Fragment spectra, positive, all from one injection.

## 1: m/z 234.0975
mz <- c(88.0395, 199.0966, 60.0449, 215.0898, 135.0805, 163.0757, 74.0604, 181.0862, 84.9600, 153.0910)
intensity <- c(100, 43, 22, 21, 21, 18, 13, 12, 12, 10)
Ion C9H16NO6+, likely [M+H]+ of C9H15NO6; structure open. Likely class: Carboxylic acids and derivatives. Confidence 0.77. Elutes at 33 s.
Fragment ions: 60.0449 C2H6NO+ | 74.0604 C3H8NO+ | 88.0395 C3H6NO2+

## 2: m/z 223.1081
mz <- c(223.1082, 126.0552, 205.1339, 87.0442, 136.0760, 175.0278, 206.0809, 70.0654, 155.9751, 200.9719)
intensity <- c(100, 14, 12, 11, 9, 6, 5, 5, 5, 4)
Ion formula probably C11H15N2O3+. Confidence 0.68. Elutes at 26 s.
Fragment ions: 70.0654 C4H8N+ | 87.0442 C4H7O2+ | 126.0552 C6H8NO2+ (C5H7NO lost) | 136.0760 C8H10NO+ (C3H5NO2 lost) | 206.0809 C11H12NO3+ (NH3 lost) | 223.1082 C11H15N2O3+ (precursor)

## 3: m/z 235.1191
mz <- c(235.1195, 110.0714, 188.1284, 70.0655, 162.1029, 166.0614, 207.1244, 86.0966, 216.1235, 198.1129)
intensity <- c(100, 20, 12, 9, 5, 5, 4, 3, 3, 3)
[M+H]+ of C11H14N4O2; a weak lead is Cyclo(his-pro), O=C1C(Cc2cnc[nH]2)N=C(O)C2CCCN12 or something close to it. Likely class: Carboxylic acids and derivatives. Confidence 0.69. Elutes at 22 s.
Ranked candidates for C11H14N4O2 [M+H]+: 0.32 Cyclo(his-pro), O=C1C(Cc2cnc[nH]2)N=C(O)C2CCCN12 | 0.68 not listed
Fragment ions: 70.0655 C4H8N+ | 86.0966 C5H12N+ | 110.0714 C5H8N3+ | 162.1029 C9H12N3+ (C2H3NO2 lost) | 166.0614 C7H8N3O2+ (C4H7N lost) | 207.1244 C10H15N4O+ (CO lost) | 235.1195 C11H15N4O2+ (precursor)

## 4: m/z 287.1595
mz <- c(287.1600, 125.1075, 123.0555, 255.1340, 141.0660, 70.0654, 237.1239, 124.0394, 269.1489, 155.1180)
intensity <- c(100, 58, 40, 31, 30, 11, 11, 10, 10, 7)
Ion C13H23N2O5+, likely [M+H]+ of C13H22N2O5; structure open. Confidence 0.82. Elutes at 24 s.
Fragment ions: 70.0654 C4H8N+ | 123.0555 C6H7N2O+ | 124.0394 C6H6NO2+ | 125.1075 C7H13N2+ | 141.0660 C6H9N2O2+ | 155.1180 C8H15N2O+ | 237.1239 C12H17N2O3+ (CH6O2 lost) | 255.1340 C12H19N2O4+ (CH4O lost) | 269.1489 C13H21N2O4+ (H2O lost) | 287.1600 C13H23N2O5+ (precursor)

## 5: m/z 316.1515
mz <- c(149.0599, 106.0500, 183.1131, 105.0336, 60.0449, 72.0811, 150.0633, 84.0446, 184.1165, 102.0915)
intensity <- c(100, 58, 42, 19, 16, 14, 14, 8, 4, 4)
Ion C13H22N3O6+, likely [M+H]+ of C13H21N3O6; structure open. Confidence 0.85. Elutes at 34 s.
Ranked candidates: 0.12 CC(C)C(NC(=O)C1CCC(=O)N1)C(=O)NC(CO)C(=O)O as [M+H]+ (in silico) | 0.05 Glu-Val-Ser, CC(C)C(NC(=O)C(N)CCC(=O)O)C(=O)NC(CO)C(=O)O as [M+H-H2O]+ | 0.83 not listed
Fragment ions: 60.0449 C2H6NO+ | 72.0811 C4H10N+ | 84.0446 C4H6NO+ | 102.0915 C5H12NO+ | 105.0336 C7H5O+ | 106.0500 C3H8NO3+ | 149.0599 C9H9O2+ | 183.1131 C9H15N2O2+

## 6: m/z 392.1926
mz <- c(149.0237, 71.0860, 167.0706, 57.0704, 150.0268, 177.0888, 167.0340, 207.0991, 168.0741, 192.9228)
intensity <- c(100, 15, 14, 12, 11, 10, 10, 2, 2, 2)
By mass alone: 71.0860 C5H11+, 57.0704 C4H9+. Elutes at 46 s.

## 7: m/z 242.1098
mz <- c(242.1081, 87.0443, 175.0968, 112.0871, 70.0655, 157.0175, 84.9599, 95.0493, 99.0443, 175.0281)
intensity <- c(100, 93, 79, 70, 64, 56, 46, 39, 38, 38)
By mass alone: 87.0443 C4H7O2+, 70.0655 C4H8N+. Commonly read as 70.0655 (proline immonium), though other structures fit. Elutes at 45 s.

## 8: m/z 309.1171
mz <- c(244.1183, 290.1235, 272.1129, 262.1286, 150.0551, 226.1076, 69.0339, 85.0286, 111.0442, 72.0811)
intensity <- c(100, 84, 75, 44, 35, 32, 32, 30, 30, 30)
By mass alone: 85.0286 C4H5O2+, 72.0811 C4H10N+, 69.0339 C4H5O+. Elutes at 22 s.

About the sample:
Sample origin: Homo sapiens
Acquired on: Q Exactive
Sample: method: C18 reverse phase, positive ESI, Q Exactive; material: arm skin swab; extract: ethanol-water (9:1); time: day 6
Keywords: SEED, untargeted metabolomics, fecal
